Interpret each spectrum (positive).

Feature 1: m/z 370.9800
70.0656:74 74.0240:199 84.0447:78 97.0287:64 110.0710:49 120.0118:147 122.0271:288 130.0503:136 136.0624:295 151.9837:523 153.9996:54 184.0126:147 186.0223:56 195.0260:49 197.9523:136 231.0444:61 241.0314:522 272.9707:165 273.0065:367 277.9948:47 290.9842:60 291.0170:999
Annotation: Small ions: 130.0503 C5H8NO3+, 97.0287 C5H5O2+, 84.0447 C4H6NO+, 74.0240 C2H4NO2+, 70.0656 C4H8N+. Retention time: 20 s.

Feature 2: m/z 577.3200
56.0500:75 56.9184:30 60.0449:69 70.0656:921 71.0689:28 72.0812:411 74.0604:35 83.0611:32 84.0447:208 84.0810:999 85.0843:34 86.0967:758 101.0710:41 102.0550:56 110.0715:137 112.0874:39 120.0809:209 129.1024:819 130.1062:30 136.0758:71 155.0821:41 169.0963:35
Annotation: Best ion formula, uncertain: C27H46N4NaO8+. This ion alone may not settle the call. Retention time: 215 s.
Peaks:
  56.0500: C3H6N+
  60.0449: C2H6NO+
  70.0656: C4H8N+
  72.0812: C4H10N+
  84.0447: C4H6NO+
  84.0810: C5H10N+
  86.0967: C5H12N+
  101.0710: C4H9N2O+
  102.0550: C4H8NO2+
  110.0715: C5H8N3+
  120.0809: C8H10N+
  129.1024: C6H13N2O+
  136.0758: C8H10NO+
  155.0821: C7H11N2O2+

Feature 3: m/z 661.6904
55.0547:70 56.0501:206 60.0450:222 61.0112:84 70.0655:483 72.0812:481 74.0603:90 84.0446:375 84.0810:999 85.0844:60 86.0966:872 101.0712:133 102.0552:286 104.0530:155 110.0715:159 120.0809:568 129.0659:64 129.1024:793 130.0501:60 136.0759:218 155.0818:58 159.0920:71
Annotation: Small ions: 159.0920 C10H11N2+, 155.0818 C7H11N2O2+, 136.0759 C8H10NO+, 130.0501 C5H8NO3+, 129.1024 C6H13N2O+, 129.0659 C5H9N2O2+, 120.0809 C8H10N+, 110.0715 C5H8N3+, 102.0552 C4H8NO2+, 101.0712 C4H9N2O+, 86.0966 C5H12N+, 84.0810 C5H10N+, 84.0446 C4H6NO+, 74.0603 C3H8NO+, 72.0812 C4H10N+, 70.0655 C4H8N+, 60.0450 C2H6NO+, 56.0501 C3H6N+, 55.0547 C4H7+. Commonly read as 136.0759 (tyrosine immonium), 120.0809 (phenylalanine immonium), 110.0715 (histidine immonium), though other structures fit. Retention time: 225 s.

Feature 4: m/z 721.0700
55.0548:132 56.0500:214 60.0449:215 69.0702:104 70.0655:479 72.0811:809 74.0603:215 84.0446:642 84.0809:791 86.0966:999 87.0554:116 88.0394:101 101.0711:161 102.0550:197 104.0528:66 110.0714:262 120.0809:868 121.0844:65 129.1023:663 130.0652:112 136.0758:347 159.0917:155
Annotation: Small ions: 159.0917 C10H11N2+, 136.0758 C8H10NO+, 130.0652 C9H8N+, 129.1023 C6H13N2O+, 120.0809 C8H10N+, 110.0714 C5H8N3+, 102.0550 C4H8NO2+, 101.0711 C4H9N2O+, 88.0394 C3H6NO2+, 87.0554 C3H7N2O+, 86.0966 C5H12N+, 84.0809 C5H10N+, 84.0446 C4H6NO+, 74.0603 C3H8NO+, 72.0811 C4H10N+, 70.0655 C4H8N+, 69.0702 C5H9+, 60.0449 C2H6NO+, 56.0500 C3H6N+, 55.0548 C4H7+. Commonly read as 159.0917 (tryptophan immonium), 136.0758 (tyrosine immonium), 120.0809 (phenylalanine immonium), though other structures fit. Retention time: 237 s.

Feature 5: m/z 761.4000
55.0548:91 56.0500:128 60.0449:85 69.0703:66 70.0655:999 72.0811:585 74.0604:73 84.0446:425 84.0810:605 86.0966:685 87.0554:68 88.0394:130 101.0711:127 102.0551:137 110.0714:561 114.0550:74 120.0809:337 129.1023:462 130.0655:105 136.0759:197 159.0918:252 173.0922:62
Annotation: Small ions: 173.0922 C7H13N2O3+, 159.0918 C10H11N2+, 136.0759 C8H10NO+, 130.0655 C9H8N+, 129.1023 C6H13N2O+, 120.0809 C8H10N+, 114.0550 C5H8NO2+, 110.0714 C5H8N3+, 102.0551 C4H8NO2+, 101.0711 C4H9N2O+, 88.0394 C3H6NO2+, 87.0554 C3H7N2O+, 86.0966 C5H12N+, 84.0810 C5H10N+, 84.0446 C4H6NO+, 74.0604 C3H8NO+, 72.0811 C4H10N+, 70.0655 C4H8N+, 69.0703 C5H9+, 60.0449 C2H6NO+, 56.0500 C3H6N+, 55.0548 C4H7+. Commonly read as 159.0918 (tryptophan immonium), 136.0759 (tyrosine immonium), 120.0809 (phenylalanine immonium), though other structures fit. Retention time: 240 s.

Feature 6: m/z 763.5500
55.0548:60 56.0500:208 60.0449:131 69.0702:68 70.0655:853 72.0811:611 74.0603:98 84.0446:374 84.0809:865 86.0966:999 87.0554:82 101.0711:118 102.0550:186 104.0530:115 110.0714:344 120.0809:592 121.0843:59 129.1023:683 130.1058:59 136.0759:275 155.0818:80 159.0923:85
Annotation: Small ions: 159.0923 C10H11N2+, 155.0818 C7H11N2O2+, 136.0759 C8H10NO+, 129.1023 C6H13N2O+, 120.0809 C8H10N+, 110.0714 C5H8N3+, 102.0550 C4H8NO2+, 101.0711 C4H9N2O+, 87.0554 C3H7N2O+, 86.0966 C5H12N+, 84.0809 C5H10N+, 84.0446 C4H6NO+, 74.0603 C3H8NO+, 72.0811 C4H10N+, 70.0655 C4H8N+, 69.0702 C5H9+, 60.0449 C2H6NO+, 56.0500 C3H6N+, 55.0548 C4H7+. Commonly read as 136.0759 (tyrosine immonium), 120.0809 (phenylalanine immonium), 110.0714 (histidine immonium), though other structures fit. Retention time: 242 s.

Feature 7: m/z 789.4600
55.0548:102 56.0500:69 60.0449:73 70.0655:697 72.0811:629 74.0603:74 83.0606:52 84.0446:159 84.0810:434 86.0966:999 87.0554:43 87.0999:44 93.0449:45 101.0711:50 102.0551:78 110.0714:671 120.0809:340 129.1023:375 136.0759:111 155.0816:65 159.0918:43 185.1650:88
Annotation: Small ions: 155.0816 C7H11N2O2+, 136.0759 C8H10NO+, 129.1023 C6H13N2O+, 120.0809 C8H10N+, 110.0714 C5H8N3+, 102.0551 C4H8NO2+, 86.0966 C5H12N+, 84.0810 C5H10N+, 84.0446 C4H6NO+, 83.0606 C4H7N2+, 74.0603 C3H8NO+, 72.0811 C4H10N+, 70.0655 C4H8N+, 60.0449 C2H6NO+, 56.0500 C3H6N+, 55.0548 C4H7+. Commonly read as 120.0809 (phenylalanine immonium), 110.0714 (histidine immonium), 86.0966 (leucine or isoleucine immonium), though other structures fit. Retention time: 267 s.

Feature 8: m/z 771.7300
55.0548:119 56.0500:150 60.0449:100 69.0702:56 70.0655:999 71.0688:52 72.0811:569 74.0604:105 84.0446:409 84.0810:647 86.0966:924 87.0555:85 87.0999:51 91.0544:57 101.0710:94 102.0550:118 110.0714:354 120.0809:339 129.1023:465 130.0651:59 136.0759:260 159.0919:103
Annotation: Small ions: 159.0919 C10H11N2+, 136.0759 C8H10NO+, 130.0651 C9H8N+, 129.1023 C6H13N2O+, 120.0809 C8H10N+, 110.0714 C5H8N3+, 102.0550 C4H8NO2+, 101.0710 C4H9N2O+, 91.0544 C7H7+, 87.0555 C3H7N2O+, 86.0966 C5H12N+, 84.0810 C5H10N+, 84.0446 C4H6NO+, 74.0604 C3H8NO+, 72.0811 C4H10N+, 70.0655 C4H8N+, 69.0702 C5H9+, 60.0449 C2H6NO+, 56.0500 C3H6N+, 55.0548 C4H7+. Commonly read as 136.0759 (tyrosine immonium), 120.0809 (phenylalanine immonium), 110.0714 (histidine immonium), though other structures fit. Retention time: 268 s.

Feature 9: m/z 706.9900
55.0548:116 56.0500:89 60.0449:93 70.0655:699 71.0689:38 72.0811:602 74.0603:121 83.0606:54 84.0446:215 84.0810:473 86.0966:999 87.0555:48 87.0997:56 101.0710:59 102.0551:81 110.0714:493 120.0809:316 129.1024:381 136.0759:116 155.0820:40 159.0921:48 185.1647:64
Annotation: Small ions: 136.0759 C8H10NO+, 129.1024 C6H13N2O+, 120.0809 C8H10N+, 110.0714 C5H8N3+, 102.0551 C4H8NO2+, 101.0710 C4H9N2O+, 86.0966 C5H12N+, 84.0810 C5H10N+, 84.0446 C4H6NO+, 83.0606 C4H7N2+, 74.0603 C3H8NO+, 72.0811 C4H10N+, 70.0655 C4H8N+, 60.0449 C2H6NO+, 56.0500 C3H6N+, 55.0548 C4H7+. Commonly read as 120.0809 (phenylalanine immonium), 110.0714 (histidine immonium), 86.0966 (leucine or isoleucine immonium), though other structures fit. Retention time: 271 s.

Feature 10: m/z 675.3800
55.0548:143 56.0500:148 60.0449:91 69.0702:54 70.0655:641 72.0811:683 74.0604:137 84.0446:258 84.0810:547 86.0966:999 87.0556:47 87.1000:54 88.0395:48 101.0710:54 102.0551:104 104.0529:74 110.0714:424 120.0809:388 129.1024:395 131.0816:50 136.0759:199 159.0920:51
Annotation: Small ions: 159.0920 C10H11N2+, 136.0759 C8H10NO+, 129.1024 C6H13N2O+, 120.0809 C8H10N+, 110.0714 C5H8N3+, 102.0551 C4H8NO2+, 101.0710 C4H9N2O+, 86.0966 C5H12N+, 84.0810 C5H10N+, 84.0446 C4H6NO+, 74.0604 C3H8NO+, 72.0811 C4H10N+, 70.0655 C4H8N+, 69.0702 C5H9+, 60.0449 C2H6NO+, 56.0500 C3H6N+, 55.0548 C4H7+. Commonly read as 136.0759 (tyrosine immonium), 120.0809 (phenylalanine immonium), 110.0714 (histidine immonium), though other structures fit. Retention time: 279 s.

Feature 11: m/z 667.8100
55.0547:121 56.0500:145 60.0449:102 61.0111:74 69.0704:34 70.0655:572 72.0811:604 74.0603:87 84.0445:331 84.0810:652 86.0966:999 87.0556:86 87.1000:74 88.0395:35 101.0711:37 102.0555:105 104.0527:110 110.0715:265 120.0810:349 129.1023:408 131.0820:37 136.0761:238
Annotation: Small ions: 136.0761 C8H10NO+, 129.1023 C6H13N2O+, 120.0810 C8H10N+, 110.0715 C5H8N3+, 102.0555 C4H8NO2+, 87.0556 C3H7N2O+, 86.0966 C5H12N+, 84.0810 C5H10N+, 84.0445 C4H6NO+, 74.0603 C3H8NO+, 72.0811 C4H10N+, 70.0655 C4H8N+, 60.0449 C2H6NO+, 56.0500 C3H6N+, 55.0547 C4H7+. Commonly read as 136.0761 (tyrosine immonium), 120.0810 (phenylalanine immonium), 110.0715 (histidine immonium), though other structures fit. Retention time: 280 s.

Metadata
Species: Mus musculus
Mass spectrometer: Q Exactive
This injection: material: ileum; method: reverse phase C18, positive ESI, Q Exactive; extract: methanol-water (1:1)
Data set: ABX 3D Mouse Plates 1-16
